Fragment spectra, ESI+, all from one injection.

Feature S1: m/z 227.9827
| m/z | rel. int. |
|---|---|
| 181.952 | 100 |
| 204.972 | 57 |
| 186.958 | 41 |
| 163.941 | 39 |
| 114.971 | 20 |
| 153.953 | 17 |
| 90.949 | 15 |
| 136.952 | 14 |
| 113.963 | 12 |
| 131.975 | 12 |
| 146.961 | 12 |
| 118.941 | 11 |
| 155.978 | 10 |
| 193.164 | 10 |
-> Reads as inorganic or metal-containing ion. (p = 0.80). Eluted at 11.1 min.

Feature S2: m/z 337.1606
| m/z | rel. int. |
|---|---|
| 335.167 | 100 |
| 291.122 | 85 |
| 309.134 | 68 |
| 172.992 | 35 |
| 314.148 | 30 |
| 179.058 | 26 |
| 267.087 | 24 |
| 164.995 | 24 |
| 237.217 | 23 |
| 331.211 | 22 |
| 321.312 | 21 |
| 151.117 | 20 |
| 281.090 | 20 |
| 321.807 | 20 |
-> Unassigned. Eluted at 11.2 min.

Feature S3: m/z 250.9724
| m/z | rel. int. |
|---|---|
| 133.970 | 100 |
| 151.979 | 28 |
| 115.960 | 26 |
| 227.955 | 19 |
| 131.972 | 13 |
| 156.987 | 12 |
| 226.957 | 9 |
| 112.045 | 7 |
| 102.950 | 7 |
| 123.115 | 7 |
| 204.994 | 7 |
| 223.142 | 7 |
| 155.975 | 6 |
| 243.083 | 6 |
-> Reads as inorganic or metal-containing ion. (p = 0.65). Eluted at 11.1 min.

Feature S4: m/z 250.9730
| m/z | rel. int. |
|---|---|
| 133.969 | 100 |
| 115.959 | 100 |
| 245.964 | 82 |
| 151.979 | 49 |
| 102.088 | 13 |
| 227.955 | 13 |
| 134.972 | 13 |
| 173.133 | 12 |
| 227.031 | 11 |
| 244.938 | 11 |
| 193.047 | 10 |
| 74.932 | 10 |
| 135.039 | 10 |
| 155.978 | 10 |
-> Reads as inorganic or metal-containing ion. (p = 0.80). Eluted at 11.3 min.

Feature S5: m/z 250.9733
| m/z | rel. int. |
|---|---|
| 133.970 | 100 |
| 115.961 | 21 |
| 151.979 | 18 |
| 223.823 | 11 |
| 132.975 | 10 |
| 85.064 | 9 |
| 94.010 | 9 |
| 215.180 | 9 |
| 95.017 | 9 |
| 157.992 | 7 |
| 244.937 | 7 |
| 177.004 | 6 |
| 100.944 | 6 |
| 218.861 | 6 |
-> Reads as inorganic or metal-containing ion. (p = 0.65). Eluted at 11.4 min.

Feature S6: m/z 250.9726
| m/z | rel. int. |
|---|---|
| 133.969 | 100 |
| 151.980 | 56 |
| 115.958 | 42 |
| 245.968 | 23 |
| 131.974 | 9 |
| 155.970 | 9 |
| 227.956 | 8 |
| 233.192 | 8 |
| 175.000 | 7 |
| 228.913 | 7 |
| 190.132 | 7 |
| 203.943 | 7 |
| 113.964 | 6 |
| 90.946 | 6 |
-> Reads as inorganic or metal-containing ion. (p = 0.80). Eluted at 11.3 min.

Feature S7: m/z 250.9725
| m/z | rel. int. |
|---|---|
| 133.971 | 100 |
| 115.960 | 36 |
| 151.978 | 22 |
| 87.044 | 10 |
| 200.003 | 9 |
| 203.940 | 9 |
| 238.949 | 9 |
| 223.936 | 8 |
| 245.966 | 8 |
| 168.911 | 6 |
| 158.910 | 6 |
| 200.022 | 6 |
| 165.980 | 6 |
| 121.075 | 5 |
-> Reads as inorganic or metal-containing ion. (p = 0.80). Eluted at 11.2 min.

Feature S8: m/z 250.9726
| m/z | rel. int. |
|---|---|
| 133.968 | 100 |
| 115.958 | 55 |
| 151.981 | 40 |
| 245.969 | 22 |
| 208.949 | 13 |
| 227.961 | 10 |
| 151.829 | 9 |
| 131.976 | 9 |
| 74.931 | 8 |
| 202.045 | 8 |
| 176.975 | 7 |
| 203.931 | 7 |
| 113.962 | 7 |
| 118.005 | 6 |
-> Reads as inorganic or metal-containing ion. (p = 0.80). Eluted at 11.3 min.

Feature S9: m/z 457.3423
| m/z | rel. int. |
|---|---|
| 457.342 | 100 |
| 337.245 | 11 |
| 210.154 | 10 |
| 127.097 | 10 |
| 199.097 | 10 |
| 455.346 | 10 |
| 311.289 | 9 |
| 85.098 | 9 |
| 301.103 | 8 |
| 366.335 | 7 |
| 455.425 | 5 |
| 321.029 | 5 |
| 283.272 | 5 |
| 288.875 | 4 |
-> Tentative composition C24H51NaO4P+. Another ion of the same compound would help confirm this. Eluted at 11.7 min.

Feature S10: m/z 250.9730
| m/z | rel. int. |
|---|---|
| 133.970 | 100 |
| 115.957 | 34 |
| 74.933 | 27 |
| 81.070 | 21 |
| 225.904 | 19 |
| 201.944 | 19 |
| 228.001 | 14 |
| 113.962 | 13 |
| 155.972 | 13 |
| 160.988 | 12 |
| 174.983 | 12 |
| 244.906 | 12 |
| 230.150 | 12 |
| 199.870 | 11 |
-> Reads as inorganic or metal-containing ion. (p = 0.65). Eluted at 11.1 min.

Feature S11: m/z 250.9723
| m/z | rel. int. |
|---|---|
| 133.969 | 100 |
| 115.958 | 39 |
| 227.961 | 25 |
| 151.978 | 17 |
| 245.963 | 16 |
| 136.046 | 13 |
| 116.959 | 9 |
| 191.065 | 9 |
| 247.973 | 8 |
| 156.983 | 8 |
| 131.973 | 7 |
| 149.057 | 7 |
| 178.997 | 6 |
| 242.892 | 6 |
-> Reads as inorganic or metal-containing ion. (p = 0.80). Eluted at 11.3 min.

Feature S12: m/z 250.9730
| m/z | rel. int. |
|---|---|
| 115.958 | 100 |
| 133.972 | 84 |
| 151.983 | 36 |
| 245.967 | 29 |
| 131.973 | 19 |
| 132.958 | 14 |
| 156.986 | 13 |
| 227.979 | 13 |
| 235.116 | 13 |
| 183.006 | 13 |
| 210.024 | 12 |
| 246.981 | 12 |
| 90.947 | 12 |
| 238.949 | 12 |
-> Reads as inorganic or metal-containing ion. (p = 0.65). Eluted at 11.4 min.

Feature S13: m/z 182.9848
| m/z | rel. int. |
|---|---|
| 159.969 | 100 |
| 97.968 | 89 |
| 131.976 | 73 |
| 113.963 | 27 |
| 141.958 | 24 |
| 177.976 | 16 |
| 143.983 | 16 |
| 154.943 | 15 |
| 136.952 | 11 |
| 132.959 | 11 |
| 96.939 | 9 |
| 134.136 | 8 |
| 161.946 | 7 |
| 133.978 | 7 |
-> Reads as inorganic or metal-containing ion. (p = 0.80). Eluted at 11.1 min.

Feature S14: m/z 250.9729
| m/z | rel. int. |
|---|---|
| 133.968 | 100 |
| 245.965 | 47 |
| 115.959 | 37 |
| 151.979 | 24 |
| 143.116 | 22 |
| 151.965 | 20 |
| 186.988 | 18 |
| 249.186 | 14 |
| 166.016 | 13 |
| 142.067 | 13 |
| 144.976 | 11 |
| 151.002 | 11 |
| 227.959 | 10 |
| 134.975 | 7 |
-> Reads as inorganic or metal-containing ion. (p = 0.80). Eluted at 11.4 min.

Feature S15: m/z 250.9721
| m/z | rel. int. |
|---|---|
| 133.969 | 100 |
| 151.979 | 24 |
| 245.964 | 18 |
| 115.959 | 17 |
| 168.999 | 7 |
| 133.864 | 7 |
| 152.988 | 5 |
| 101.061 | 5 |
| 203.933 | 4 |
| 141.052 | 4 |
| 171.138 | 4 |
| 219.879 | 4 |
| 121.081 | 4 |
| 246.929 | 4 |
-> Reads as inorganic or metal-containing ion. (p = 0.80). Eluted at 11.4 min.

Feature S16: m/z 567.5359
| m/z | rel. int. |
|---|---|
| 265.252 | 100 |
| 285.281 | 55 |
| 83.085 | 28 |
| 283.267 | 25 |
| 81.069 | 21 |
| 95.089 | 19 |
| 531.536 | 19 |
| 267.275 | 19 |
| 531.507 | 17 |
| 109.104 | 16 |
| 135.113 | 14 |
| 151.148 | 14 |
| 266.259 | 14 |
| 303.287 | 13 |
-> Tentative composition C36H71O4+. Eluted at 11.8 min.

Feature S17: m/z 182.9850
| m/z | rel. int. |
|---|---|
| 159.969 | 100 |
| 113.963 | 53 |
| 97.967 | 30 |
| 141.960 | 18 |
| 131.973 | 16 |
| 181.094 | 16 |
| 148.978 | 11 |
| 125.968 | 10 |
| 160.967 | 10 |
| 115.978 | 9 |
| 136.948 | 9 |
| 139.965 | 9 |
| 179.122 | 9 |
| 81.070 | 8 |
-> Reads as inorganic or metal-containing ion. (p = 0.80). Eluted at 11.2 min.

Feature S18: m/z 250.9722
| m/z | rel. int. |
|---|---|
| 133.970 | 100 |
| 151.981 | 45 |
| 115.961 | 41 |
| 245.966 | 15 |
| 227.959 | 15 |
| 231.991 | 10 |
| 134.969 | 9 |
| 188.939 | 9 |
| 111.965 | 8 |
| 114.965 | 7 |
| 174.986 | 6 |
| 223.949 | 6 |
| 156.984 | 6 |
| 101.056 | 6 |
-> Reads as inorganic or metal-containing ion. (p = 0.80). Eluted at 11.2 min.

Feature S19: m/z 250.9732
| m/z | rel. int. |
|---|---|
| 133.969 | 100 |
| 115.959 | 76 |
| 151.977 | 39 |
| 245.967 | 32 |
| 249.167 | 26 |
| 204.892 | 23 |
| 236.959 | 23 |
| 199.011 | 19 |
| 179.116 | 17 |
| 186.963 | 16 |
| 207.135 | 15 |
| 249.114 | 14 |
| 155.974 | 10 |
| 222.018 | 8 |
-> Reads as inorganic or metal-containing ion. (p = 0.80). Eluted at 11.4 min.

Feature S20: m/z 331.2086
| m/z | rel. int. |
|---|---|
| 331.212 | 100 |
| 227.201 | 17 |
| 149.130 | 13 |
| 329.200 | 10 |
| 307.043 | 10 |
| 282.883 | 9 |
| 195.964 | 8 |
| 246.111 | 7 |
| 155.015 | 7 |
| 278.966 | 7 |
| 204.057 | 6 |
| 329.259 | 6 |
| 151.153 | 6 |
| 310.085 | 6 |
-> Unknown. Eluted at 11.4 min.

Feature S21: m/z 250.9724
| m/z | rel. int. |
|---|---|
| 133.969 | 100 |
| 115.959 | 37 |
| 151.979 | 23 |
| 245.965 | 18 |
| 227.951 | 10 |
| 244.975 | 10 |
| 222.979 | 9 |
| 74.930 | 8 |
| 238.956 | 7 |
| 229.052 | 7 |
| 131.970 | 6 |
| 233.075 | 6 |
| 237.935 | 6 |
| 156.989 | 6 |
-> Reads as inorganic or metal-containing ion. (p = 0.80). Eluted at 11.3 min.

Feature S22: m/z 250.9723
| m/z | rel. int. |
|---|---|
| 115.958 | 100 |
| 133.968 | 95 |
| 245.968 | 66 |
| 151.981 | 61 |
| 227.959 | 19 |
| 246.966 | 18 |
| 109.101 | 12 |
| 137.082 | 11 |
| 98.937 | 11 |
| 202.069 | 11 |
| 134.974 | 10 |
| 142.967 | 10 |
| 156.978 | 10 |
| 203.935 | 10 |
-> Reads as inorganic or metal-containing ion. (p = 0.80). Eluted at 11.3 min.

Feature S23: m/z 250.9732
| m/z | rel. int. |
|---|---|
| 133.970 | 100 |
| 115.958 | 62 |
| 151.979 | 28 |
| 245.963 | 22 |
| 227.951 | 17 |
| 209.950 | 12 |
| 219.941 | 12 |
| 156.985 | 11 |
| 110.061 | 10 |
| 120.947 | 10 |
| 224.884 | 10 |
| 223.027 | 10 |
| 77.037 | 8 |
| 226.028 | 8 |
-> Reads as inorganic or metal-containing ion. (p = 0.80). Eluted at 11.4 min.

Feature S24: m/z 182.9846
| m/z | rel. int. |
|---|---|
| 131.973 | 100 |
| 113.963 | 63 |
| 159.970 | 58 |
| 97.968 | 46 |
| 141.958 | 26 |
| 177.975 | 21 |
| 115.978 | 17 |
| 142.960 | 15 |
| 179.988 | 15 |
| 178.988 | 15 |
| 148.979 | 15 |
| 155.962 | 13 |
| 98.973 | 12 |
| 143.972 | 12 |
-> Reads as inorganic or metal-containing ion. (p = 0.80). Eluted at 11.2 min.

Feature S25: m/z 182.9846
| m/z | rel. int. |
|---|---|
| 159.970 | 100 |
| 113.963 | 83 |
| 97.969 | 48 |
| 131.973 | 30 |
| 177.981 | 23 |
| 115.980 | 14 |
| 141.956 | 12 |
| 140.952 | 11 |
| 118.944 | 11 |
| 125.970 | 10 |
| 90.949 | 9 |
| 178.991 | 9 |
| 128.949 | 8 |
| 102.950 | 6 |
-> Reads as inorganic or metal-containing ion. (p = 0.80). Eluted at 11.2 min.

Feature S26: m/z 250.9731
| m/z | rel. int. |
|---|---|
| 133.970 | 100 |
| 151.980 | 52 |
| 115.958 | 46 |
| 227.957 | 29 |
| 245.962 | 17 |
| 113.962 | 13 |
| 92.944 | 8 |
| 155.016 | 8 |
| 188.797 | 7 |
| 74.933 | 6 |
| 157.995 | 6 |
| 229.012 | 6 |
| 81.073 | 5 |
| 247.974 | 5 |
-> Reads as inorganic or metal-containing ion. (p = 0.80). Eluted at 11.3 min.

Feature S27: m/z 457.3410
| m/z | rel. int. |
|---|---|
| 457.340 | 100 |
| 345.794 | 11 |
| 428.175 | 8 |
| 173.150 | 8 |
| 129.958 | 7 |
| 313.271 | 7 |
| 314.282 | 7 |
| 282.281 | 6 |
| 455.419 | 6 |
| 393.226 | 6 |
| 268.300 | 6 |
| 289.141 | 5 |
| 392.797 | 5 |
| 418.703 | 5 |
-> Tentative composition C24H51NaO4P+. Another ion of the same compound would help confirm this. Eluted at 11.7 min.

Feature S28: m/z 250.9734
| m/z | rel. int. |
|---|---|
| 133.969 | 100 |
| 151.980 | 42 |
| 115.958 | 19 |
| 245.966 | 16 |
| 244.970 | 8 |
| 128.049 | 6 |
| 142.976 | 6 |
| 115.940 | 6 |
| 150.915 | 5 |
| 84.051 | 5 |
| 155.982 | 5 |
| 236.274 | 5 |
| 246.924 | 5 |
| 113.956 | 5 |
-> Reads as inorganic or metal-containing ion. (p = 0.80). Eluted at 11.3 min.

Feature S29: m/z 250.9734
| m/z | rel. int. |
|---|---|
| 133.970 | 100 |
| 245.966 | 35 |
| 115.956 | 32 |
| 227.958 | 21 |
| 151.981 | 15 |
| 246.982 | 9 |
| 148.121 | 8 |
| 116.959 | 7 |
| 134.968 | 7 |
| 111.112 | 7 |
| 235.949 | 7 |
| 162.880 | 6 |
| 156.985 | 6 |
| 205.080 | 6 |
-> Reads as inorganic or metal-containing ion. (p = 0.80). Eluted at 11.3 min.

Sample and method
Species: Homo sapiens
Acquired on: maXis
Preparation in this study: Fecal swab heads extracted with 90% ethanol-water, sonicated, dried and resuspended; reverse-phase C18 UHPLC on Bruker Impact HD qTOF, positive ESI, data-dependent MS/MS.
Material: feces (swab extract)
Extract: 90% ethanol-water
Data set: AMG Veg 500 09222016
